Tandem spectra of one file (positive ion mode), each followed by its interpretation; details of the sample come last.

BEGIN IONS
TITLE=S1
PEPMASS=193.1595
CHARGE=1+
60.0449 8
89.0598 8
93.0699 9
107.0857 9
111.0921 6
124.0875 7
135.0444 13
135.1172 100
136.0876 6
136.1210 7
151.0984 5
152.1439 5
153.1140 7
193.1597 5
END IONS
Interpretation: Ion formula probably C13H21O+. Possibly formed in the source. Retention time: 417 s.
Assigned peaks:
- 193.1597 C13H21O+ (precursor)
- 135.1172 C10H15+ loss of C3H6O
- 107.0857 C8H11+ loss of C5H10O
- 93.0699 C7H9+

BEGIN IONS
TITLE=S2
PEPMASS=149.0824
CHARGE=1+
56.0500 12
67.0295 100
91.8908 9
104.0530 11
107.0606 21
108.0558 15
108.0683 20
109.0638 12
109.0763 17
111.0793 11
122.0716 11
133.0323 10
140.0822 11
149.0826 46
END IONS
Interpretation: Ion C7H9N4+, likely [M+H]+ of C7H8N4; structure open. Retention time: 405 s.
Assigned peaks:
- 149.0826 C7H9N4+ (precursor)
- 122.0716 C6H8N3+ loss of HCN
- 109.0763 C6H9N2+ loss of CN2
- 109.0638 C5H7N3+•
- 108.0683 C6H8N2+•
- 108.0558 C5H6N3+ loss of C2H3N
- 107.0606 C6H7N2+ loss of CH2N2
- 67.0295 C3H3N2+ loss of C4H6N2
- 56.0500 C3H6N+ loss of C4H3N3
Structure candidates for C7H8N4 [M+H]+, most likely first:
- (2,6-dimethylpyrimidin-4-yl)cyanamide, Cc1cc(NC#N)nc(C)n1, p=0.37
- (4,6-Dimethylpyrimidin-2-yl)cyanamide, Cc1cc(C)nc(NC#N)n1, p=0.14
- 5,7-dimethyl-[1,2,4]triazolo[1,5-a]pyrimidine, Cc1cc(C)n2ncnc2n1, p=0.10
- not listed, p=0.39

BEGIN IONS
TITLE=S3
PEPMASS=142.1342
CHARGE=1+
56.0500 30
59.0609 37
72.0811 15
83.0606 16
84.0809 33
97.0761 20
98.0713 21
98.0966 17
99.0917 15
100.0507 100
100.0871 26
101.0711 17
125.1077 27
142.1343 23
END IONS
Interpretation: The ion is C7H16N3+. Retention time: 460 s.
Assigned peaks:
- 142.1343 C7H16N3+ (precursor)
- 125.1077 C7H13N2+ loss of NH3
- 100.0871 C4H10N3+ loss of C3H6
- 99.0917 C5H11N2+ loss of C2H5N
- 98.0966 C6H12N+ loss of CH4N2
- 98.0713 C4H8N3+ loss of C3H8
- 97.0761 C5H9N2+ loss of C2H7N
- 84.0809 C5H10N+ loss of C2H6N2
- 83.0606 C4H7N2+ loss of C3H9N
- 72.0811 C4H10N+ loss of C3H6N2
- 59.0609 C2H7N2+ loss of C5H9N
- 56.0500 C3H6N+ loss of C4H10N2

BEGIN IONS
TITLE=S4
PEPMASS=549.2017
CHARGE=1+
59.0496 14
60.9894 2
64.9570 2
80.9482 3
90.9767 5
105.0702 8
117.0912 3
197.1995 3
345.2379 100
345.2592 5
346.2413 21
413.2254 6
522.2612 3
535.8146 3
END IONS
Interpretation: By mass alone: 105.0702 C8H9+, 59.0496 C3H7O+. Retention time: 362 s.

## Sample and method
Species: Homo sapiens
Acquired on: Q Exactive
Preparation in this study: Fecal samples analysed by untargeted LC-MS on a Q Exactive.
Clinical group: inflammatory bowel disease
Material: feces
Data set: IBD Stool Samples Metabolomics
Repository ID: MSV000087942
